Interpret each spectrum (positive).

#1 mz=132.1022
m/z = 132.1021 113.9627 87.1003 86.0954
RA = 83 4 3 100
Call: Tentatively Leucine, CC(C)CC(N)C(=O)O or a related isomer (C6H13NO2, [M+H]+). Likely class: Carboxylic acids and derivatives. tR 282 s.
Assigned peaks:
- m/z 86.0954 C5H12N+ (loss of CH2O2)
- m/z 132.1021 C6H14NO2+ (precursor)
Candidates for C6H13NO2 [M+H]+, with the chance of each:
- Leucine, CC(C)CC(N)C(=O)O (0.61)
- Isoleucine, CCC(C)C(N)C(=O)O (0.07)
- none of these (0.32)

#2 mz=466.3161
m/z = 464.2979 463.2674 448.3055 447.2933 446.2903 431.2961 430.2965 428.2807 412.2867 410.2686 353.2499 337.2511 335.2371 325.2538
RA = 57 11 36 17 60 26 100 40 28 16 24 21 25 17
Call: Likely glycocholic acid, CC(CCC(=O)NCC(=O)O)C1CCC2C3C(O)CC4CC(O)CCC4(C)C3CC(O)C12C or a close isomer (C26H43NO6, [M+H]+). Likely class: Steroids and steroid derivatives. tR 281 s.
Assigned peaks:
- m/z 325.2538 C23H33O+
- m/z 335.2371 C24H31O+
- m/z 337.2511 C24H33O+
- m/z 353.2499 C24H33O2+
- m/z 412.2867 C26H38NO3+ (loss of 3 H2O)
- m/z 430.2965 C26H40NO4+ (loss of 2 H2O)
- m/z 448.3055 C26H42NO5+ (loss of H2O)

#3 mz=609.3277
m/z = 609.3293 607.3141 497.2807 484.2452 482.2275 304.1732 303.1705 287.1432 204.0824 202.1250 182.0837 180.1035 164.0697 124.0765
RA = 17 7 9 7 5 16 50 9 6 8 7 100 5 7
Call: C33H45N4O7+; most likely C33H44N4O7 as [M+H]+. No structure assigned. Likely class: Tetrapyrroles and derivatives. tR 282 s.
Assigned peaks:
- m/z 124.0765 C7H10NO+
- m/z 180.1035 C10H14NO2+
- m/z 182.0837 C9H12NO3+
- m/z 202.1250 C13H16NO+
- m/z 204.0824 C15H10N+
- m/z 482.2275 C26H32N3O6+
- m/z 609.3293 C33H45N4O7+ (precursor)
Candidates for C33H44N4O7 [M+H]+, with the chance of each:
- CCC1=C(C)C(Cc2[nH]c(Cc3[nH]c(CC4NC(=O)C(C)=C4CCO)c(C)c3CCC(=O)O)c(CCC(=O)O)c2C)NC1=O (0.30)
- CC=C1C(=O)NC(Cc2[nH]c(Cc3[nH]c(=CC4NC(=O)C(C)C4CC)c(=CO)c3CCC(=O)O)c(CCC(=O)O)c2C)C1C (0.04)
- CCC1C(=O)NC(Cc2[nH]c(Cc3[nH]c(C=C4NC(=O)C(C)C4CC)c(C)c3CCC(=O)O)c(CCC(=O)O)c2C)C1=CO (0.04)
- none of these (0.62)

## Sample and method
Organism: Mus musculus
Instrument: maXis
Material: feces
Method: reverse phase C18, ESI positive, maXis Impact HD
Antibiotics: none
Treatment: high-fat diet
Strain: C57Bl/6
Time: 11 months
Health: SI, NASH, obese
Extract: ethanol-water (9:1)
Dataset: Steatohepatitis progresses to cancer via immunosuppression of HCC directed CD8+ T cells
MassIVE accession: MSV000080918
